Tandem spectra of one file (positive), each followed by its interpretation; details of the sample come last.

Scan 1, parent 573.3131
Strong (15-100%): 120.081 [C8H10N+], 197.103, 217.132 [C13H17N2O+], 245.125, 331.159, 428.214, 447.259, 573.314 [C27H41N8O6+ precursor] | Weak (0-15%): 183.149 [C10H19N2O+], 244.130, 266.115, 314.172, 530.297, 556.289 [C27H38N7O6+]
-> C27H41N8O6+; most likely C27H40N8O6 as [M+H]+. No structure assigned. This scan alone may not settle the call. tR 187 s.

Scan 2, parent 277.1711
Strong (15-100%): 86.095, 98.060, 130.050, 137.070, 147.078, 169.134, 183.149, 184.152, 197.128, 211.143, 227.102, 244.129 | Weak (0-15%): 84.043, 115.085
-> Fragments with one fitting formula: 86.095 C5H12N+. Often a marker: 86.095 (leucine or isoleucine immonium); isomers are possible. No formula scored well. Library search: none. tR 187 s.

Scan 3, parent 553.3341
Strong (15-100%): 147.076 [C5H11N2O3+], 183.150, 211.143 [C11H19N2O2+], 244.129 [C10H18N3O4+], 245.114 | Weak (0-15%): 120.081 [C8H10N+], 136.076 [C8H10NO+], 197.127, 212.147, 227.102, 246.117, 283.144 [C17H19N2O2+], 310.211, 553.335 [C26H45N6O7+ precursor]
-> [M+H]+ of C26H44N6O7; a weak lead is CC(C)CC(N)C(=O)N1CCCC1C(=O)NC(C(=O)N1CCCC1C(=O)NC(CCC(N)=O)C(=O)O)C(C)C or something close to it. tR 189 s.
Candidates for C26H44N6O7 [M+H]+, with the chance of each: CC(C)CC(N)C(=O)N1CCCC1C(=O)NC(C(=O)N1CCCC1C(=O)NC(CCC(N)=O)C(=O)O)C(C)C: 58%; CCC(C)C(N)C(=O)N1CCCC1C(=O)NC(C(=O)N1CCCC1C(=O)NC(CCC(N)=O)C(=O)O)C(C)C (in silico): 5%; not listed: 37%

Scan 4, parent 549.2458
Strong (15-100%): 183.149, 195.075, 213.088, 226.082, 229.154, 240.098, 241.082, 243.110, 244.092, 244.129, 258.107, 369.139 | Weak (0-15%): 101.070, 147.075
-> Fragments with one fitting formula: 101.070 C4H9N2O+. No formula scored well. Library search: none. tR 189 s.

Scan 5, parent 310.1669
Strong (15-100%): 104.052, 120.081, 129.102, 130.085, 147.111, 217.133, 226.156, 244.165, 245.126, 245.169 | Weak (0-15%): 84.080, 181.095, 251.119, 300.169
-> Fragments with one fitting formula: 120.081 C8H10N+, 84.080 C5H10N+. Often a marker: 120.081 (phenylalanine immonium); isomers are possible. No formula scored well. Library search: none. tR 191 s.

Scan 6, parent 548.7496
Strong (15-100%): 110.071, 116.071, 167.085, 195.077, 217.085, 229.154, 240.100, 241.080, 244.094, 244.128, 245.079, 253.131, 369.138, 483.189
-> Fragments with one fitting formula: 116.071 C5H10NO2+. No formula scored well. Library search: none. tR 191 s.

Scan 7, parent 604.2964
Strong (15-100%): 136.075 [C8H10NO+], 169.133 [C9H17N2O+], 197.128 [C10H17N2O2+], 227.103 [C10H15N2O4+], 233.128 [C13H17N2O2+], 261.123 [C14H17N2O3+], 262.126, 326.171, 360.191, 441.233, 461.239, 489.234 [C24H33N4O7+], 490.237, 604.297 [C29H42N5O9+ precursor]
-> [M+H]+ of C29H41N5O9; probably beta-casochemotide-1, CC(C)C(NC(=O)C1CCCN1C(=O)C(N)Cc1ccc(O)cc1)C(=O)NC(CCC(=O)O)C(=O)N1CCCC1C(=O)O or a near isomer. Class: Polypeptides. tR 192 s.
Candidates for C29H41N5O9 [M+H]+, with the chance of each: beta-casochemotide-1, CC(C)C(NC(=O)C1CCCN1C(=O)C(N)Cc1ccc(O)cc1)C(=O)NC(CCC(=O)O)C(=O)N1CCCC1C(=O)O: 74%; not listed: 26%

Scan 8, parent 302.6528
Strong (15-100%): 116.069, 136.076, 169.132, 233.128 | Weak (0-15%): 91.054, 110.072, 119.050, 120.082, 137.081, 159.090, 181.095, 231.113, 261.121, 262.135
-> Fragments with one fitting formula: 91.054 C7H7+. No formula scored well. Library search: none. tR 194 s.

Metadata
Source: Staphylococcus aureus
Mass spectrometer: impact
Strain: TCH1516
Time: 1.5 h
Medium: RPMI + 10% LB
Method: positive polarity, MS2
Project: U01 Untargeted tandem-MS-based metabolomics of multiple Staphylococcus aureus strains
